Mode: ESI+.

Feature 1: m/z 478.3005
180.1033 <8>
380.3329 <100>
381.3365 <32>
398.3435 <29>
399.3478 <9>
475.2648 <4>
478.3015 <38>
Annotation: Ion formula probably C27H44NO4S+. Estimated probability 0.63. Observed at 4.4 min.
Peak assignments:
  m/z 478.3015 precursor
  m/z 398.3435 C27H44NO+ (SO3 lost)
  m/z 380.3329 C27H42N+ (H2O4S lost)
  m/z 180.1033 C10H14NO2+

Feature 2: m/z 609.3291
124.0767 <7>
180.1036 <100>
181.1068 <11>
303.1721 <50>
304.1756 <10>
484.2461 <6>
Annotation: Ion C33H45N4O7+, likely [M+H]+ of C33H44N4O7; structure open. Class: Tetrapyrroles and derivatives. Estimated probability 0.87. Observed at 4.4 min.
Ranked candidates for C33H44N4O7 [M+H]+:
  CCC1=C(C)C(Cc2[nH]c(Cc3[nH]c(CC4NC(=O)C(C)=C4CCO)c(C)c3CCC(=O)O)c(CCC(=O)O)c2C)NC1=O, p=0.30
  CC=C1C(=O)NC(Cc2[nH]c(Cc3[nH]c(=CC4NC(=O)C(C)C4CC)c(=CO)c3CCC(=O)O)c(CCC(=O)O)c2C)C1C, p=0.04
  CCC1C(=O)NC(Cc2[nH]c(Cc3[nH]c(C=C4NC(=O)C(C)C4CC)c(C)c3CCC(=O)O)c(CCC(=O)O)c2C)C1=CO, p=0.04
  other, p=0.62
Peak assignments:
  m/z 484.2461 C26H34N3O6+
  m/z 303.1721 C17H23N2O3+
  m/z 180.1036 C10H14NO2+
  m/z 124.0767 C7H10NO+

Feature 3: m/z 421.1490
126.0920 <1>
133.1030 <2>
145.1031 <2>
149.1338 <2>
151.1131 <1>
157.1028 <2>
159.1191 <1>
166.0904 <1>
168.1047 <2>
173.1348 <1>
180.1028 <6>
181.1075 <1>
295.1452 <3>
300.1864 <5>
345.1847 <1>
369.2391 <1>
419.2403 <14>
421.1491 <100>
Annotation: Fragments with one fitting formula: 173.1348 C13H17+, 159.1191 C12H15+, 157.1028 C12H13+, 149.1338 C11H17+, 145.1031 C11H13+, 133.1030 C10H13+. Observed at 4.5 min.

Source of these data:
Species: Homo sapiens
Mass spectrometer: impact
Preparation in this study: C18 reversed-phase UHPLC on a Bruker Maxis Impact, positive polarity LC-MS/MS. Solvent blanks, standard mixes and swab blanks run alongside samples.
Sample metadata: material: Stool; method: C18 RP-UHPLC, positive mode, Bruker Maxis Impact
Project: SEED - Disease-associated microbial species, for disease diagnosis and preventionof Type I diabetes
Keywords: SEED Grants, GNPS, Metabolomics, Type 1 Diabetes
